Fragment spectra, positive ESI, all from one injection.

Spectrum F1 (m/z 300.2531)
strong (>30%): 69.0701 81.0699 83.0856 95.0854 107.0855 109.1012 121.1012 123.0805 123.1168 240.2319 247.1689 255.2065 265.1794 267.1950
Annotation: Ion formula probably C17H34NO3+. Observed at 4.3 min.
Peaks:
  69.0701 C5H9+
  81.0699 C6H9+
  83.0856 C6H11+
  95.0854 C7H11+
  107.0855 C8H11+
  109.1012 C8H13+
  123.0805 C8H11O+
  240.2319 C15H30NO+ (loss of C2H4O2)

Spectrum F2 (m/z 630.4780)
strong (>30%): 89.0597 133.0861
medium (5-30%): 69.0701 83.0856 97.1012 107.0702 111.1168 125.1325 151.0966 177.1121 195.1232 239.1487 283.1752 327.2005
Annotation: Likely formula C31H64O11 ([M+NH4]+, ion C31H68NO11+). Observed at 4.9 min.
Candidates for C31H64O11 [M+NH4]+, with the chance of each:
  CCCCCCCCCCCOCCOCCOCCOCCOCCOCCOCCOCCOCCOCCO 0.35
  CCCCCC(CCCCC)OCCOCCOCCOCCOCCOCCOCCOCCOCCOCCO 0.07
  other 0.58
Peaks:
  69.0701 C5H9+
  83.0856 C6H11+
  89.0597 C4H9O2+
  97.1012 C7H13+
  107.0702 C4H11O3+
  111.1168 C8H15+
  125.1325 C9H17+
  133.0861 C6H13O3+
  151.0966 C6H15O4+
  177.1121 C8H17O4+
  195.1232 C8H19O5+
  239.1487 C10H23O6+
  283.1752 C12H27O7+
  327.2005 C14H31O8+

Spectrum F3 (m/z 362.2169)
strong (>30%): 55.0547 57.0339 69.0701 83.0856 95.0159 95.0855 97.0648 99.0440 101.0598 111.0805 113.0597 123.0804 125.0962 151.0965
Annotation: Likely formula C17H28O7 ([M+NH4]+, ion C17H32NO7+). A better scan would help confirm this. Observed at 4.6 min.
Candidates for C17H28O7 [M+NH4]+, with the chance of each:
  Monic acid A, CC(=CC(=O)O)CC1OCC(CC2OC2C(C)C(C)O)C(O)C1O 0.05
  C=CCOCC(COCC1CO1)(COCC1CO1)COCC1CO1 0.04
  2-ethyl-3-methyl-4,5,6-tris(prop-1-en-2-ylperoxy)oxane, C=C(C)OOC1OC(CC)C(C)C(OOC(=C)C)C1OOC(=C)C 0.03
  other 0.88
Peaks:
  55.0547 C4H7+
  57.0339 C3H5O+
  69.0701 C5H9+
  83.0856 C6H11+
  95.0855 C7H11+
  97.0648 C6H9O+
  99.0440 C5H7O2+
  101.0598 C5H9O2+
  111.0805 C7H11O+
  113.0597 C6H9O2+
  123.0804 C8H11O+
  125.0962 C8H13O+
  151.0965 C6H15O4+

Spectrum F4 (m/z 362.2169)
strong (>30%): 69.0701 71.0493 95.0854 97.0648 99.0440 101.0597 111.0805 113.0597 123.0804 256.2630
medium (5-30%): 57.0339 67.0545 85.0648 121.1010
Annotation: Likely formula C17H28O7 ([M+NH4]+, ion C17H32NO7+). Observed at 4.2 min.
Peaks:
  57.0339 C3H5O+
  67.0545 C5H7+
  69.0701 C5H9+
  71.0493 C4H7O+
  85.0648 C5H9O+
  95.0854 C7H11+
  97.0648 C6H9O+
  99.0440 C5H7O2+
  101.0597 C5H9O2+
  111.0805 C7H11O+
  113.0597 C6H9O2+
  123.0804 C8H11O+

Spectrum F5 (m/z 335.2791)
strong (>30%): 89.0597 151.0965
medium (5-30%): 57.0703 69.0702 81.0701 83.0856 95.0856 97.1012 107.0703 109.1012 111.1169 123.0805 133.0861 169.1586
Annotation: Likely formula C18H38O5 ([M+H]+, ion C18H39O5+). Observed at 4.3 min.
Candidates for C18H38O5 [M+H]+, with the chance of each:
  12-[2-[2-(2-hydroxyethoxy)ethoxy]ethoxy]dodecan-1-ol, OCCCCCCCCCCCCOCCOCCOCCO 0.08
  1-[2-[2-(2-hydroxyethoxy)ethoxy]ethoxy]dodecan-2-ol, CCCCCCCCCCC(O)COCCOCCOCCO 0.07
  CCCCCCCCCCCC(O)OCCOCCOCCO (in silico) 0.03
  other 0.82
Peaks:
  57.0703 C4H9+
  69.0702 C5H9+
  81.0701 C6H9+
  83.0856 C6H11+
  95.0856 C7H11+
  97.1012 C7H13+
  107.0703 C4H11O3+
  109.1012 C8H13+
  111.1169 C8H15+
  123.0805 C8H11O+
  151.0965 C6H15O4+
  169.1586 C11H21O+

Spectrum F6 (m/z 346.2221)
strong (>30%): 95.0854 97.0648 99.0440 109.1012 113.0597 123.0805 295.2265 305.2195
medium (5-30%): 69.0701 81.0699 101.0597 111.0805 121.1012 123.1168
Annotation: Small ions: 123.0805 C8H11O+, 113.0597 C6H9O2+, 111.0805 C7H11O+, 109.1012 C8H13+, 101.0597 C5H9O2+, 99.0440 C5H7O2+, 97.0648 C6H9O+, 95.0854 C7H11+, 81.0699 C6H9+, 69.0701 C5H9+. Observed at 4.2 min.

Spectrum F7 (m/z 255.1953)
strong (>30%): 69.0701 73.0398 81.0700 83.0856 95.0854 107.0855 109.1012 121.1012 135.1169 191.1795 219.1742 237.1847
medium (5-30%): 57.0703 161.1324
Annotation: Likely formula C15H26O3 ([M+H]+, ion C15H27O3+). Observed at 4.4 min.
Peaks:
  57.0703 C4H9+
  69.0701 C5H9+
  81.0700 C6H9+
  83.0856 C6H11+
  95.0854 C7H11+
  107.0855 C8H11+
  109.1012 C8H13+
  135.1169 C10H15+
  161.1324 C12H17+ (loss of C3H10O3)
  191.1795 C14H23+ (loss of CH2O2 + H2O)
  219.1742 C15H23O+ (loss of 2 H2O)
  237.1847 C15H25O2+ (loss of H2O)

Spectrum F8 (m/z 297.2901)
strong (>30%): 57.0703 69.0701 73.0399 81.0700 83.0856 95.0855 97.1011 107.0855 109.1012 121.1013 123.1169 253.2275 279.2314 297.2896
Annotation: Tentatively [(Z)-heptadec-8-enyl]urea, CCCCCCCCC=CCCCCCCCNC(N)=O or a related isomer (C18H36N2O, [M+H]+). Observed at 4.9 min.
Candidates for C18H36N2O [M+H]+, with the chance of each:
  [(Z)-heptadec-8-enyl]urea, CCCCCCCCC=CCCCCCCCNC(N)=O 0.63
  other 0.37
Peaks:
  57.0703 C4H9+
  69.0701 C5H9+
  73.0399 C2H5N2O+
  81.0700 C6H9+
  83.0856 C6H11+
  95.0855 C7H11+
  97.1011 C7H13+
  107.0855 C8H11+
  109.1012 C8H13+
  253.2275 C15H29N2O+ (loss of C3H8)
  297.2896 C18H37N2O+ precursor

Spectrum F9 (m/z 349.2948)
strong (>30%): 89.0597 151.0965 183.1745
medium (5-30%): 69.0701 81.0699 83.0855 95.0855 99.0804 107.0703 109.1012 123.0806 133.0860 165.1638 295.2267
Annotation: Tentatively 2-[2-[2-(2-undecoxyethoxy)ethoxy]ethoxy]ethanol, CCCCCCCCCCCOCCOCCOCCOCCO or a related isomer (C19H40O5, [M+H]+). Observed at 4.6 min.
Peaks:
  69.0701 C5H9+
  81.0699 C6H9+
  83.0855 C6H11+
  95.0855 C7H11+
  99.0804 C6H11O+
  107.0703 C4H11O3+
  109.1012 C8H13+
  123.0806 C8H11O+
  151.0965 C6H15O4+
  165.1638 C12H21+
  183.1745 C12H23O+

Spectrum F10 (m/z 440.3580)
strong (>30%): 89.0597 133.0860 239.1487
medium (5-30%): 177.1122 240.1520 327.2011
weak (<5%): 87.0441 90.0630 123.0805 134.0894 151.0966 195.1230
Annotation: Likely formula C22H46O7 ([M+NH4]+, ion C22H50NO7+). Observed at 4.3 min.
Candidates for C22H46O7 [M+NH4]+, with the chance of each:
  OCCCCCCCCCCCCOCCOCCOCCOCCOCCO 0.21
  CCCCCCCCCCC(O)COCCOCCOCCOCCOCCO 0.05
  other 0.74
Peaks:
  89.0597 C4H9O2+
  133.0860 C6H13O3+
  151.0966 C6H15O4+
  177.1122 C8H17O4+
  195.1230 C8H19O5+
  239.1487 C10H23O6+

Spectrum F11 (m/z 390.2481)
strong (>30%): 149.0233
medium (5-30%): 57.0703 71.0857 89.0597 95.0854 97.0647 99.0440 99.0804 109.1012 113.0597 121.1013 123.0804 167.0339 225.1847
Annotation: Ion formula probably C19H36NO7+. The call may need more than this one scan. Observed at 4.2 min.
Peaks:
  57.0703 C4H9+
  71.0857 C5H11+
  89.0597 C4H9O2+
  95.0854 C7H11+
  97.0647 C6H9O+
  99.0440 C5H7O2+
  99.0804 C6H11O+
  109.1012 C8H13+
  113.0597 C6H9O2+
  123.0804 C8H11O+
  149.0233 C8H5O3+
  167.0339 C8H7O4+
  225.1847 C14H25O2+

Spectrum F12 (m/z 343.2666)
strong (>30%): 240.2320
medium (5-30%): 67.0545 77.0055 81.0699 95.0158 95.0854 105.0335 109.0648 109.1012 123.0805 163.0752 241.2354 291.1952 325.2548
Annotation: Small ions: 123.0805 C8H11O+, 109.1012 C8H13+, 109.0648 C7H9O+, 95.0854 C7H11+, 81.0699 C6H9+, 67.0545 C5H7+. Observed at 4.2 min.

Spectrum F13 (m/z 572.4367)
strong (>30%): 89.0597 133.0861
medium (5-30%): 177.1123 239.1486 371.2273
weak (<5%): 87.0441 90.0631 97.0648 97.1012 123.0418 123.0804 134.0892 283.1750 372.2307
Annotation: Likely formula C28H58O10 ([M+NH4]+, ion C28H62NO10+). Observed at 4.4 min.
Candidates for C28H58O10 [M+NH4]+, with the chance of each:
  CCCCCCCCCCC(O)COCCOCCOCCOCCOCCOCCOCCOCCO 0.19
  OCCCCCCCCCCCCOCCOCCOCCOCCOCCOCCOCCOCCO (in silico) 0.11
  other 0.70
Peaks:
  87.0441 C4H7O2+
  89.0597 C4H9O2+
  133.0861 C6H13O3+
  177.1123 C8H17O4+
  239.1486 C10H23O6+
  283.1750 C12H27O7+
  371.2273 C16H35O9+

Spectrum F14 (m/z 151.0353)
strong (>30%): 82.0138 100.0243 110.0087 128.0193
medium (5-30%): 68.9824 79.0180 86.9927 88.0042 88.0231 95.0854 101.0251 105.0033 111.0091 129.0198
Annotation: Probably not a sample metabolite as such: magnesium adduct ion, MgC5H7N2O2+. Observed at 4.2 min.

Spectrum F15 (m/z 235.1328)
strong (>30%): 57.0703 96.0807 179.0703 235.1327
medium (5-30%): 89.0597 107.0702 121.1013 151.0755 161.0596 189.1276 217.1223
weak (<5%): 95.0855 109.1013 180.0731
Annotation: Composition C14H19O3+; not identified further. Observed at 4.5 min.
Peaks:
  57.0703 C4H9+
  95.0855 C7H11+
  107.0702 C4H11O3+
  109.1013 C8H13+
  151.0755 C9H11O2+ (loss of C5H8O)
  161.0596 C10H9O2+ (loss of C4H10O)
  179.0703 C10H11O3+ (loss of C4H8)
  189.1276 C13H17O+ (loss of CH2O2)
  217.1223 C14H17O2+ (loss of H2O)
  235.1327 C14H19O3+ precursor

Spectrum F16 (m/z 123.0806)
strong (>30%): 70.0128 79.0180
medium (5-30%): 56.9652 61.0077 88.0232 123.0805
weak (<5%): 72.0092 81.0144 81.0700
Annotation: Likely formula C8H10O ([M+H]+, ion C8H11O+). Much of the strong signal is not assigned to this ion. Observed at 4.1 min.

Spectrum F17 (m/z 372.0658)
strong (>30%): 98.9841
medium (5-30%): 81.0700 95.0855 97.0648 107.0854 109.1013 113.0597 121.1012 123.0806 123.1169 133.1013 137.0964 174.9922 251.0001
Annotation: Small ions: 137.0964 C9H13O+, 133.1013 C10H13+, 123.0806 C8H11O+, 113.0597 C6H9O2+, 109.1013 C8H13+, 107.0854 C8H11+, 97.0648 C6H9O+, 95.0855 C7H11+, 81.0700 C6H9+. Candidate ion formulas, none certain: C15H19NO6PS+ (92% of fragment height). Observed at 4.4 min.

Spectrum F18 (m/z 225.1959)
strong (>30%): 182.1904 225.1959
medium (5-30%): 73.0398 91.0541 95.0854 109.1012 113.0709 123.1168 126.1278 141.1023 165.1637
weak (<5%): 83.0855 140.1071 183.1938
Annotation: Likely formula C13H24N2O ([M+H]+, ion C13H25N2O+). A better scan would help confirm this. Observed at 4.4 min.
Peaks:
  73.0398 C2H5N2O+
  83.0855 C6H11+
  91.0541 C7H7+
  95.0854 C7H11+
  109.1012 C8H13+
  113.0709 C5H9N2O+
  126.1278 C8H16N+ (loss of C5H9NO)
  140.1071 C8H14NO+ (loss of C5H11N)
  141.1023 C7H13N2O+ (loss of C6H12)
  165.1637 C12H21+ (loss of CH4N2O)
  182.1904 C12H24N+ (loss of HNCO)
  225.1959 C13H25N2O+ precursor

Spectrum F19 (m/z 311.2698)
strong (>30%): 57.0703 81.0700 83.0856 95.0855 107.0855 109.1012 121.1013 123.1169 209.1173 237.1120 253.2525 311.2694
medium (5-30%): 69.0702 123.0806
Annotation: Ion formula probably C18H35N2O2+. A better scan would help confirm this. Observed at 4.6 min.
Peaks:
  57.0703 C4H9+
  69.0702 C5H9+
  81.0700 C6H9+
  83.0856 C6H11+
  95.0855 C7H11+
  107.0855 C8H11+
  109.1012 C8H13+
  123.0806 C8H11O+
  253.2525 C17H33O+ (loss of CH2N2O)
  311.2694 C18H35N2O2+ precursor

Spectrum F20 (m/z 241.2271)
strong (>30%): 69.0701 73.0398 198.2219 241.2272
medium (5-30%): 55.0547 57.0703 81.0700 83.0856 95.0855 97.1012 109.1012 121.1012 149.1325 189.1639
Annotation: Likely formula C14H28N2O ([M+H]+, ion C14H29N2O+). Observed at 4.7 min.
Peaks:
  55.0547 C4H7+
  57.0703 C4H9+
  69.0701 C5H9+
  73.0398 C2H5N2O+
  81.0700 C6H9+
  83.0856 C6H11+
  95.0855 C7H11+
  97.1012 C7H13+
  109.1012 C8H13+
  149.1325 C11H17+ (loss of C3H12N2O)
  198.2219 C13H28N+ (loss of HNCO)
  241.2272 C14H29N2O+ precursor

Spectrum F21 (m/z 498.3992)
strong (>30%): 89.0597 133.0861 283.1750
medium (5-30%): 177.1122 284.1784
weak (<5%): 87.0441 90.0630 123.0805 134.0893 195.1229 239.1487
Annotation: Ion formula probably C25H56NO8+. Observed at 4.6 min.
Candidates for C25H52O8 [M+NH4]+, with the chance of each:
  OCCCCCCCCCCCCCOCCOCCOCCOCCOCCOCCO (in silico) 0.09
  CCCCCCCCCCCC(O)COCCOCCOCCOCCOCCOCCO (in silico) 0.03
  other 0.88
Peaks:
  89.0597 C4H9O2+
  133.0861 C6H13O3+
  177.1122 C8H17O4+
  283.1750 C12H27O7+

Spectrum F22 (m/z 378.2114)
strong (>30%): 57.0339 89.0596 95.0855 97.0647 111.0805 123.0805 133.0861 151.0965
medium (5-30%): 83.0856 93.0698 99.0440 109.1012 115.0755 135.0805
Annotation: Likely formula C17H28O8 ([M+NH4]+, ion C17H32NO8+). Observed at 4.2 min.
Candidates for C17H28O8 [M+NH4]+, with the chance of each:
  C(OCC(COCC1CO1)(COCC1CO1)COCC1CO1)C1CO1 0.37
  other 0.63
Peaks:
  57.0339 C3H5O+
  83.0856 C6H11+
  89.0596 C4H9O2+
  93.0698 C7H9+
  95.0855 C7H11+
  97.0647 C6H9O+
  99.0440 C5H7O2+
  109.1012 C8H13+
  111.0805 C7H11O+
  115.0755 C6H11O2+
  123.0805 C8H11O+
  133.0861 C6H13O3+
  135.0805 C9H11O+
  151.0965 C6H15O4+

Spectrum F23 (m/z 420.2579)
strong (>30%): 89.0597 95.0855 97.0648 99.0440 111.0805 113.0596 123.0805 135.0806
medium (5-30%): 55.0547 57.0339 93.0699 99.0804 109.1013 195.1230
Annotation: Likely formula C20H34O8 ([M+NH4]+, ion C20H38NO8+). Observed at 4.2 min.
Peaks:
  55.0547 C4H7+
  57.0339 C3H5O+
  89.0597 C4H9O2+
  93.0699 C7H9+
  95.0855 C7H11+
  97.0648 C6H9O+
  99.0440 C5H7O2+
  99.0804 C6H11O+
  109.1013 C8H13+
  111.0805 C7H11O+
  113.0596 C6H9O2+
  123.0805 C8H11O+
  135.0806 C9H11O+
  195.1230 C8H19O5+

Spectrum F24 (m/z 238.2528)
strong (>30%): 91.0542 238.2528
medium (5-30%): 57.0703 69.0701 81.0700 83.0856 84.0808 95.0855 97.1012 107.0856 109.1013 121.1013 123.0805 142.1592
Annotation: Composition C16H32N+; not identified further. May be an in-source fragment. Observed at 4.4 min.
Peaks:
  57.0703 C4H9+
  69.0701 C5H9+
  81.0700 C6H9+
  83.0856 C6H11+
  84.0808 C5H10N+
  95.0855 C7H11+
  97.1012 C7H13+
  107.0856 C8H11+
  109.1013 C8H13+
  142.1592 C9H20N+ (loss of C7H12)
  238.2528 C16H32N+ precursor

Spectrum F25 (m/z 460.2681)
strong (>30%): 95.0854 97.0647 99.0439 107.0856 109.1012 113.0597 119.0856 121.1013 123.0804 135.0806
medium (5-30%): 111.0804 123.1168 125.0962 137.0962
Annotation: Candidate ion formulas, none certain: C26H38NO6+ (100% of fragment height). If C26H38NO6+: fragment formulas: 137.0962 C9H13O+, 135.0806 C9H11O+, 125.0962 C8H13O+, 123.0804 C8H11O+, 119.0856 C9H11+, 113.0597 C6H9O2+, 111.0804 C7H11O+, 109.1012 C8H13+, 107.0856 C8H11+, 99.0439 C5H7O2+, 97.0647 C6H9O+, 95.0854 C7H11+. Observed at 4.6 min.

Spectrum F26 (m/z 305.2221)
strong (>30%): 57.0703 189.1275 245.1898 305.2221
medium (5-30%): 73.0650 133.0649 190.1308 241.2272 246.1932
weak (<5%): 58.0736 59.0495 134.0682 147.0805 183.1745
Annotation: Likely formula C18H28N2O2 ([M+H]+, ion C18H29N2O2+). Observed at 4.4 min.
Peaks:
  57.0703 C4H9+
  73.0650 C4H9O+
  133.0649 C9H9O+
  189.1275 C13H17O+
  245.1898 C17H25O+ (loss of CH4N2O)
  305.2221 C18H29N2O2+ precursor

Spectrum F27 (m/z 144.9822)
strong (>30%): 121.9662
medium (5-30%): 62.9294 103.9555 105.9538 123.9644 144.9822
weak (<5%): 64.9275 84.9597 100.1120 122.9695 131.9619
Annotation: Likely inorganic or metal-containing ion. Observed at 4.8 min.

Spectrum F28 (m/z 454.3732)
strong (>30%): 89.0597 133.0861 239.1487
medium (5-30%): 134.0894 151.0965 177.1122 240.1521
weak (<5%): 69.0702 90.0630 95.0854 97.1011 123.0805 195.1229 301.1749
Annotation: Tentatively CCCCCCCCCCCOCCOCCOCCOCCOCCOCCO or a related isomer (C23H48O7, [M+NH4]+). Observed at 4.6 min.
Peaks:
  89.0597 C4H9O2+
  123.0805 C8H11O+
  133.0861 C6H13O3+
  151.0965 C6H15O4+
  177.1122 C8H17O4+
  195.1229 C8H19O5+
  239.1487 C10H23O6+

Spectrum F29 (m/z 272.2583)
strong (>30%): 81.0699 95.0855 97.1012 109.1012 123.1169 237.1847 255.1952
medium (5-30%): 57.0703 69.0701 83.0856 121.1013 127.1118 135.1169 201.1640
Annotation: Likely formula C16H30O2 ([M+NH4]+, ion C16H34NO2+). Observed at 4.8 min.
Peaks:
  57.0703 C4H9+
  69.0701 C5H9+
  81.0699 C6H9+
  83.0856 C6H11+
  95.0855 C7H11+
  97.1012 C7H13+
  109.1012 C8H13+
  127.1118 C8H15O+
  135.1169 C10H15+

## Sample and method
MS platform: Q Exactive
Run details: run type: blank
Study: Mice GI lumen contents
Tags: Metabolomics, Mice, Mice GI contents
Accession: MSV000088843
